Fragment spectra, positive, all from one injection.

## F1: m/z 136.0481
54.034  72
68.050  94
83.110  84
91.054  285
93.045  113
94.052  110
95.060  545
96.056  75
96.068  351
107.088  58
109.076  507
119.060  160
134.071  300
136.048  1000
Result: Fragments with one fitting formula: 68.050 C4H6N+, 54.034 C3H4N+. Formula: undetermined. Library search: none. Observed at 616 s.

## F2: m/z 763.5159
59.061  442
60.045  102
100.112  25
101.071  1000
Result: Fragments with one fitting formula: 101.071 C4H9N2O+, 60.045 C2H6NO+, 59.061 C2H7N2+. Formula: undetermined. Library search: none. Observed at 610 s.

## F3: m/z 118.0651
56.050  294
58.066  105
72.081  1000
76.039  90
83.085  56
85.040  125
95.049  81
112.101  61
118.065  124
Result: The ion is C8H8N+. This scan alone may not settle the call. Observed at 646 s.

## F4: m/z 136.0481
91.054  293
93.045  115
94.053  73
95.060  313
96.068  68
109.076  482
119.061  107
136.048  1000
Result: Formula: undetermined. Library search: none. Observed at 646 s.

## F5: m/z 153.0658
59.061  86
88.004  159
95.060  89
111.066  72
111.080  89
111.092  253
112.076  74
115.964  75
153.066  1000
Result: The ion is C7H9N2O2+. This scan alone may not settle the call. Observed at 656 s.

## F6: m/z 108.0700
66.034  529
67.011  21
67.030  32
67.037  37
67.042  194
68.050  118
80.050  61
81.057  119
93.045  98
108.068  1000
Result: Fragments with one fitting formula: 93.045 C5H5N2+, 80.050 C5H6N+, 68.050 C4H6N+, 67.030 C3H3N2+, 66.034 C4H4N+. Formula: undetermined. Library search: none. Observed at 656 s.

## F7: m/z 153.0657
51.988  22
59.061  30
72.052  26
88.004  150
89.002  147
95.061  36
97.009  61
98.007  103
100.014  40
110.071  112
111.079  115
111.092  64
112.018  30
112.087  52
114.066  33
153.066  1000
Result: Best ion formula, uncertain: C7H9N2O2+. This scan alone may not settle the call. Observed at 595 s.

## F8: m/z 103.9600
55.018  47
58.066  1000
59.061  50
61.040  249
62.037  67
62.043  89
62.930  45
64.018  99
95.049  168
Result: Formula: undetermined. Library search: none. Observed at 600 s.

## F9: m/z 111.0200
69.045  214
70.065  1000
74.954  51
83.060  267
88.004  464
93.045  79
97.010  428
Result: Formula: undetermined. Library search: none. Observed at 623 s.

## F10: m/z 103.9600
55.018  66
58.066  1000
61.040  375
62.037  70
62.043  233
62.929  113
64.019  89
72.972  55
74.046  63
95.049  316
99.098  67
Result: Formula: undetermined. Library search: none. Observed at 652 s.

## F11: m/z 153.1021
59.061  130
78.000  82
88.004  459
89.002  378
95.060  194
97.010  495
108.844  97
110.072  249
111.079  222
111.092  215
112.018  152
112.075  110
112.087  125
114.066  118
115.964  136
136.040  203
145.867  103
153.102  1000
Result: Best ion formula, uncertain: C8H13N2O+. Observed at 624 s.

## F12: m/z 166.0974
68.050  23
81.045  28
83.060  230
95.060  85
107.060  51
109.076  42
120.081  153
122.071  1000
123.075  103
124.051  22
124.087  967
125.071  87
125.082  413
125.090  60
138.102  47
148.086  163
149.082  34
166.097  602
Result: Likely formula C8H11N3O ([M+H]+, ion C8H12N3O+). Estimated probability 0.88. Observed at 596 s.
Peak assignments: 83.060 = C4H7N2+ (C4H5NO lost); 95.060 = C5H7N2+ (C3H5NO lost); 107.060 = C6H7N2+ (C2H5NO lost); 109.076 = C6H9N2+ (C2H3NO lost); 122.071 = C6H8N3+ (C2H4O lost); 124.087 = C6H10N3+ (C2H2O lost); 125.071 = C6H9N2O+ (C2H3N lost); 138.102 = C7H12N3+ (CO lost); 148.086 = C8H10N3+ (H2O lost); 166.097 = precursor
Structure candidates for C8H11N3O [M+H]+, most likely first: N-[(2-methylpyrimidin-4-yl)methyl]acetamide, CC(=O)NCc1ccnc(C)n1 5%; CC(=O)Cc1cnc(C)nc1N (in silico) 5%; Cc1ncc(CCC=O)c(N)n1 (in silico) 3%; something else 87%

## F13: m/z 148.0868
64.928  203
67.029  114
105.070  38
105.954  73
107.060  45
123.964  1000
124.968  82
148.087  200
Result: Best ion formula, uncertain: C8H10N3+. Some main peaks are unassigned, so the spectrum may be mixed. Observed at 623 s.

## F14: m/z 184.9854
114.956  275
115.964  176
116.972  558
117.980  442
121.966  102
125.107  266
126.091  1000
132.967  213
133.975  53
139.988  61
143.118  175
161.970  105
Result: Likely inorganic or metal-containing ion. Estimated probability 0.80. Observed at 626 s.

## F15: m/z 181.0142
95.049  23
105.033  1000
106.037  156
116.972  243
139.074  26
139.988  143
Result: Likely inorganic or metal-containing ion. Estimated probability 0.80. Observed at 603 s.

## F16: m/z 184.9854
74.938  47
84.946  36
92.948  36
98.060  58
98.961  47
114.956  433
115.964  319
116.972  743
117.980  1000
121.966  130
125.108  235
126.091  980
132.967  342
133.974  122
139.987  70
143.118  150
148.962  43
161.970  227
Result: Likely inorganic or metal-containing ion. Estimated probability 0.80. Observed at 593 s.

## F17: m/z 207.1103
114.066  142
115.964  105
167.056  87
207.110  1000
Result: Best ion formula, uncertain: C9H16N2NaO2+. This ion alone may not settle the call. Observed at 596 s.

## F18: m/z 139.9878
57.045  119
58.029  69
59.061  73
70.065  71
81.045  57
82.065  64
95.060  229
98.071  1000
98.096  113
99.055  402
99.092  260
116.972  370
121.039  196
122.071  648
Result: Formula: undetermined. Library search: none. Observed at 624 s.

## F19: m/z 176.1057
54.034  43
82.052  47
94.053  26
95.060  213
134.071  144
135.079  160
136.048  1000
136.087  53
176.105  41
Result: Fragments with one fitting formula: 136.087 C7H10N3+, 134.071 C7H8N3+. Formula: undetermined. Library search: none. Observed at 623 s.

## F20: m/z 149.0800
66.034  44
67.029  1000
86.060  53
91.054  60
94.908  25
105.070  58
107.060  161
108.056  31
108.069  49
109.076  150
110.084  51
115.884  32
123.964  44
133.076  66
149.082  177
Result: Likely formula C7H8N4 ([M+H]+, ion C7H9N4+). Estimated probability 0.89. Observed at 618 s.
Peak assignments: 66.034 = C4H4N+ (C3H5N3 lost); 67.029 = C3H3N2+ (C4H6N2 lost); 107.060 = C6H7N2+ (CH2N2 lost); 109.076 = C6H9N2+ (CN2 lost); 149.082 = precursor

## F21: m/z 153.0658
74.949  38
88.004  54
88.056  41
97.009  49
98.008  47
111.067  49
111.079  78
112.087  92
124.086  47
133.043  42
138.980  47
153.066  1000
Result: Best ion formula, uncertain: C7H9N2O2+. Observed at 625 s.

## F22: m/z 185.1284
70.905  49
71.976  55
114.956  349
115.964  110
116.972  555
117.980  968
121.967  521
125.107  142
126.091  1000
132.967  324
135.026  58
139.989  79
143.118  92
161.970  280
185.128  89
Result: Tentatively N-[3-(2-oxopyrrolidin-1-yl)propyl]acetamide, CC(=O)NCCCN1CCCC1=O (C9H16N2O2, [M+H]+). Some main peaks are unassigned, so the spectrum may be mixed. Observed at 655 s.

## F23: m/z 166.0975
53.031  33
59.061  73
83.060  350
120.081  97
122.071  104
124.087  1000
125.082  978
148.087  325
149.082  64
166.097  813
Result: Likely formula C8H11N3O ([M+H]+, ion C8H12N3O+). Estimated probability 0.87. Observed at 628 s.
Peak assignments: 59.061 = C2H7N2+; 83.060 = C4H7N2+ (C4H5NO lost); 122.071 = C6H8N3+ (C2H4O lost); 124.087 = C6H10N3+ (C2H2O lost); 148.087 = C8H10N3+ (H2O lost); 166.097 = precursor
Structure candidates for C8H11N3O [M+H]+, most likely first: N-(2,5-dimethylpyrimidin-4-yl)acetamide, CC(=O)Nc1nc(C)ncc1C (in silico) 9%; CC(=O)Nc1cnc(C)nc1C (in silico) 4%; CC(=O)Nc1nc(C)cnc1C (in silico) 4%; something else 83%

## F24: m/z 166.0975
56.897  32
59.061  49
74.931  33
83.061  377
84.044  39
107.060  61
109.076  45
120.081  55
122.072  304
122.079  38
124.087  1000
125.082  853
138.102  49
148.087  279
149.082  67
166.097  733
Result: Likely formula C8H11N3O ([M+H]+, ion C8H12N3O+). Estimated probability 0.87. Observed at 659 s.
Peak assignments: 59.061 = C2H7N2+; 83.061 = C4H7N2+ (C4H5NO lost); 107.060 = C6H7N2+ (C2H5NO lost); 109.076 = C6H9N2+ (C2H3NO lost); 122.072 = C6H8N3+ (C2H4O lost); 124.087 = C6H10N3+ (C2H2O lost); 138.102 = C7H12N3+ (CO lost); 148.087 = C8H10N3+ (H2O lost); 166.097 = precursor
Structure candidates for C8H11N3O [M+H]+, most likely first: N-(2,5-dimethylpyrimidin-4-yl)acetamide, CC(=O)Nc1nc(C)ncc1C (in silico) 9%; CC(=O)Nc1cnc(C)nc1C (in silico) 4%; CC(=O)Nc1nc(C)cnc1C (in silico) 4%; something else 83%

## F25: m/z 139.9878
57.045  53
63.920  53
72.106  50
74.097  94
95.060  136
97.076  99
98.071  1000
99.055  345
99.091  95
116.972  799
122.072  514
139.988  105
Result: Formula: undetermined. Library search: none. Observed at 594 s.

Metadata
Source: Homo sapiens
MS platform: Q Exactive
Preparation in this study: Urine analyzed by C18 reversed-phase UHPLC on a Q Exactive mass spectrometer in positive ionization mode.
Material: urine
Method: C18 RP-UHPLC positive mode, Q Exactive
Clinical group: type 1 diabetes
Study: SEED Grants - - Urine
MassIVE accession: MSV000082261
